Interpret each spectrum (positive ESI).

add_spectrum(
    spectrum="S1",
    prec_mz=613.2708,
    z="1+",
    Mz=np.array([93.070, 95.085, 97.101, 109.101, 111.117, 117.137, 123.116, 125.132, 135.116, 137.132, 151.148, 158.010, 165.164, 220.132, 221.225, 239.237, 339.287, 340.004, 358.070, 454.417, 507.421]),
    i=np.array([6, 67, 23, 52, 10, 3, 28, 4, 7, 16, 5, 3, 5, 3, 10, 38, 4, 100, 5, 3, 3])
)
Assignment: Fragments with one fitting formula: 151.148 C11H19+, 137.132 C10H17+, 135.116 C10H15+, 123.116 C9H15+, 111.117 C8H15+, 109.101 C8H13+, 97.101 C7H13+, 95.085 C7H11+, 93.070 C7H9+. Tentative formulas, best first: C27H41N4O12+ (score 0.08, explains 85%). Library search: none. Observed at 2966 s.

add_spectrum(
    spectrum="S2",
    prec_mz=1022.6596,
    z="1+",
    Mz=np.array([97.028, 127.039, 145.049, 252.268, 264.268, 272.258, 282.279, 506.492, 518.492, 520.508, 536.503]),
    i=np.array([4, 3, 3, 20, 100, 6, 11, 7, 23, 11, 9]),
    assignment=["", "", "", "C17H34N+", "C18H34N+", "C16H34NO2+", "C18H36NO+", "C33H64NO2+", "C34H64NO2+", "", ""]
)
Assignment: Likely formula C52H95NO18 ([M+H]+, ion C52H96NO18+). Observed at 2975 s.
Chance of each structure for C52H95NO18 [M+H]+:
CCCCCCC=CCCCCCCCC(=O)NC(COC1OC(CO)C(OC2OC(CO)C(OC3OC(CO)C(O)C(O)C3O)C(O)C2O)C(O)C1O)C(O)C=CCCCCCCCCCCCCC, p=30%
iGb3Cer d18:1/16:1, CCCCCCC=CCCCCCCCC(=O)NC(COC1OC(CO)C(OC2OC(CO)C(O)C(OC3OC(CO)C(O)C(O)C3O)C2O)C(O)C1O)C(O)C=CCCCCCCCCCCCCC, p=17%
something else, p=53%

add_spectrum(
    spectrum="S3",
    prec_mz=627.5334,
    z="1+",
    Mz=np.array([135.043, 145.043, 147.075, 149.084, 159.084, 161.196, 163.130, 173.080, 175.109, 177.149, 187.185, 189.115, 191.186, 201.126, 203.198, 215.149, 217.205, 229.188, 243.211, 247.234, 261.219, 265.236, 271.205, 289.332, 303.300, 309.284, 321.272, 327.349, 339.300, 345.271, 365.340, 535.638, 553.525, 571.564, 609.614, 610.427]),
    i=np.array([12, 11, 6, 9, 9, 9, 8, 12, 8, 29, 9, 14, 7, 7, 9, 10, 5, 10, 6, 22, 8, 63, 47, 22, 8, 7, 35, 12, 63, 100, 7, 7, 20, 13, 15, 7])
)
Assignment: Tentative composition C41H71O4+. Some main peaks are unassigned, so the spectrum may be mixed. Observed at 3007 s.

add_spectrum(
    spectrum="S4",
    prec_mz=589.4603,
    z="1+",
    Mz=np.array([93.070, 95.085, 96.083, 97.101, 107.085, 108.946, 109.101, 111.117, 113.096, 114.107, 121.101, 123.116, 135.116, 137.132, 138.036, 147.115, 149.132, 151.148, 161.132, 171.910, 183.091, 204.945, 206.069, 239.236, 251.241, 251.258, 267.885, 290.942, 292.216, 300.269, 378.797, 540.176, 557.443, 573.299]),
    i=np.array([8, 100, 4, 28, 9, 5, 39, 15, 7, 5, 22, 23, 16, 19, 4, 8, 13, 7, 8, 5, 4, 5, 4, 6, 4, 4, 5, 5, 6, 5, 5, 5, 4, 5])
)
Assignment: Tentative formulas, best first: C40H61O3+ (score 0.62, explains 81%). Assuming C40H61O3+: main product ions: 161.132 C12H17+, 151.148 C11H19+, 149.132 C11H17+, 137.132 C10H17+, 135.116 C10H15+, 123.116 C9H15+, 121.101 C9H13+, 113.096 C7H13O+, 111.117 C8H15+, 109.101 C8H13+, 107.085 C8H11+, 97.101 C7H13+, 95.085 C7H11+, 93.070 C7H9+. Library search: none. Observed at 3020 s.

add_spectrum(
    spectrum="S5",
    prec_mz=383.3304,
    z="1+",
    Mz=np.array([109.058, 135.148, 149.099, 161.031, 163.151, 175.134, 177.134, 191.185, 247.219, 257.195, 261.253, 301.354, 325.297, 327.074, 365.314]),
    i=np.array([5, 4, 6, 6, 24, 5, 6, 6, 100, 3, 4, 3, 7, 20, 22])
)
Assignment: The ion is C27H43O+. This scan alone may not settle the call. Observed at 3026 s.

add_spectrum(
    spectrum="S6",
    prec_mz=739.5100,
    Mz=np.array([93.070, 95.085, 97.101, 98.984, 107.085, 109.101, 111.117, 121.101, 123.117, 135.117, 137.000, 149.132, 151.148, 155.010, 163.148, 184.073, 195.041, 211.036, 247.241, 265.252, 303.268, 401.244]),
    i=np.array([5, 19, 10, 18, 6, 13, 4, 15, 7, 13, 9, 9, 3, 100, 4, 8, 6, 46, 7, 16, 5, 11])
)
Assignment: Fragments with one fitting formula: 149.132 C11H17+, 135.117 C10H15+, 123.117 C9H15+, 121.101 C9H13+, 109.101 C8H13+, 107.085 C8H11+, 97.101 C7H13+, 95.085 C7H11+, 93.070 C7H9+. Tentative formulas, best first: C38H76O11P+ (score 0.33, explains 100%); C43H72NaO8+ (score 0.09, explains 100%). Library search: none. Observed at 3026 s.

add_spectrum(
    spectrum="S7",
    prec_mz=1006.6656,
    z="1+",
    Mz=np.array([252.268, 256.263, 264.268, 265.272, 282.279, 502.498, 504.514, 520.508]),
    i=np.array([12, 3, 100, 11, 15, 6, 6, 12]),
    assignment=["C17H34N+", "", "C18H34N+", "", "C18H36NO+", "C34H64NO+", "C34H66NO+", ""]
)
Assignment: Tentatively iGb3Cer d18:1/16:0, CCCCCCCCCCCCCC=CC(O)C(COC1OC(CO)C(OC2OC(CO)C(O)C(OC3OC(CO)C(O)C(O)C3O)C2O)C(O)C1O)NC(=O)CCCCCCCCCCCCCCC or a related isomer (C52H97NO18, [M+H-H2O]+). Class: Sphingolipids. Observed at 3041 s.
Chance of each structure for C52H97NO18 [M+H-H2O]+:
CCCCCCCCCCCCCC=CC(O)C(COC1OC(CO)C(OC2OC(CO)C(OC3OC(CO)C(O)C(O)C3O)C(O)C2O)C(O)C1O)NC(=O)CCCCCCCCCCCCCCC, p=24%
iGb3Cer d18:1/16:0, CCCCCCCCCCCCCC=CC(O)C(COC1OC(CO)C(OC2OC(CO)C(O)C(OC3OC(CO)C(O)C(O)C3O)C2O)C(O)C1O)NC(=O)CCCCCCCCCCCCCCC, p=6%
CCCCCCCCCCCCCC=CC(O)C(COC1OC(COC2OC(COC3OC(CO)C(O)C(O)C3O)C(O)C(O)C2O)C(O)C(O)C1O)NC(=O)CCCCCCCCCCCCCCC, p=4%
something else, p=66%

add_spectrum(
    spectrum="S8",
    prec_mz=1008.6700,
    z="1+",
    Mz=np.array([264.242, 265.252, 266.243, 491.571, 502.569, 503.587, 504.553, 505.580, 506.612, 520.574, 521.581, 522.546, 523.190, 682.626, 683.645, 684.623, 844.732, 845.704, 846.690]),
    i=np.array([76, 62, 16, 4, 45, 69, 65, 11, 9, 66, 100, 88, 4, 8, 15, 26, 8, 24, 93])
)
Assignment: Tentative composition C52H96NO17+. The selected precursor is its M+2 isotope peak. Observed at 3051 s.

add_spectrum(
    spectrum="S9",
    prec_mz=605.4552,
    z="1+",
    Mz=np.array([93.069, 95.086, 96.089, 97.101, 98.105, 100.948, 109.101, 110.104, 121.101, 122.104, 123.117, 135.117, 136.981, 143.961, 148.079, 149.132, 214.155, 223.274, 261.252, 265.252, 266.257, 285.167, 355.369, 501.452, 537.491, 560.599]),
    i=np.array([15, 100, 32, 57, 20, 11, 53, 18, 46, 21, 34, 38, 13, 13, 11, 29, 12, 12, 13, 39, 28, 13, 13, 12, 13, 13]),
    assignment=["C7H9+", "C7H11+", "", "C7H13+", "", "", "C8H13+", "", "C9H13+", "", "C9H15+", "C10H15+", "", "C3N2O3S+•", "C6H14NOS+", "C11H17+", "", "", "", "C18H33O+", "", "C19H25S+", "C22H47N2O+", "C30H61O5+", "", ""]
)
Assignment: Tentative composition C32H65N2O6S+. Another ion of the same compound would help confirm this. Observed at 3059 s.

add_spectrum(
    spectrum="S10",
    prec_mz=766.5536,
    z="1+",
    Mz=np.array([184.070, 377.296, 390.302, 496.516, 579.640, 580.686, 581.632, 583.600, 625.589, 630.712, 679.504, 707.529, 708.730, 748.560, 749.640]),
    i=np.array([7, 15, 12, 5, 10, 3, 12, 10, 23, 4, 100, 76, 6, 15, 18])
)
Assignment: Tentative composition C40H81NO10P+. This scan alone may not settle the call. Observed at 3090 s.

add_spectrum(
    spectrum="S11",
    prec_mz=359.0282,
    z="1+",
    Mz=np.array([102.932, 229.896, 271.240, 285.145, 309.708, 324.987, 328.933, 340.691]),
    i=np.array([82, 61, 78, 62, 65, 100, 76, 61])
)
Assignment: Reads as inorganic or metal-containing ion. Observed at 3094 s.

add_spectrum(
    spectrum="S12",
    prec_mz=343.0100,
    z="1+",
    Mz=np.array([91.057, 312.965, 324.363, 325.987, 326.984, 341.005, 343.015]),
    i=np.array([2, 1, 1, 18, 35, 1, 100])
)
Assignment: Reads as inorganic or metal-containing ion. Observed at 3096 s.

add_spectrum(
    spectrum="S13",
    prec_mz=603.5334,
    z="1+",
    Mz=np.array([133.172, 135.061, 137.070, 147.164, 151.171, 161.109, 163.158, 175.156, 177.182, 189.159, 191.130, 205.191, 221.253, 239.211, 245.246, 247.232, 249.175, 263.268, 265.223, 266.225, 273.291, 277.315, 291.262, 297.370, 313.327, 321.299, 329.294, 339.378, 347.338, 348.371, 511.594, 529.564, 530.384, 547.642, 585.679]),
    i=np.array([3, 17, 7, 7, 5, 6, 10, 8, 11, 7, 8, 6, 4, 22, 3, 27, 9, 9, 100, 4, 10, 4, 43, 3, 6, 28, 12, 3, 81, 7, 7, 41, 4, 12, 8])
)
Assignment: Tentative composition C39H71O4+. Observed at 3109 s.

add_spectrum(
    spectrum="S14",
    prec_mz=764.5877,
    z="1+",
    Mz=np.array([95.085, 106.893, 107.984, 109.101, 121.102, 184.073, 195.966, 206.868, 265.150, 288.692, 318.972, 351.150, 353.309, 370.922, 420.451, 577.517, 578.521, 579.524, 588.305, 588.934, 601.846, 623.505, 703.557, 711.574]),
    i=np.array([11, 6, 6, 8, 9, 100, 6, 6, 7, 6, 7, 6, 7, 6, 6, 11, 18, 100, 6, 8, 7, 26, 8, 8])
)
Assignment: Fragments with one fitting formula: 121.102 C9H13+, 109.101 C8H13+, 95.085 C7H11+. Formula: undetermined. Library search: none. Observed at 3114 s.

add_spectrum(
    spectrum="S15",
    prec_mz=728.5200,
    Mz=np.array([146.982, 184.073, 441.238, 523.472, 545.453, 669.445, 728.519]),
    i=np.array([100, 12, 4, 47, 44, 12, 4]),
    assignment=["C2H5NaO4P+", "", "C21H39NaO6P+", "C33H63O4+", "", "C35H67NaO8P+ (C3H9N lost)", "precursor"]
)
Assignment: Likely formula C38H76NO8P ([M+Na]+, ion C38H76NNaO8P+). Observed at 3121 s.

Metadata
Organism or sample type: Homo sapiens
Mass spectrometer: LTQ Orbitrap Velos
Method: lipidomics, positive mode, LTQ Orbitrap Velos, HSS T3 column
Extract: MPLEx chloroform/methanol, organic phase
Treatment: icMERS-CoV infection
Material: primary human airway epithelial cells
Time: 0 h
Data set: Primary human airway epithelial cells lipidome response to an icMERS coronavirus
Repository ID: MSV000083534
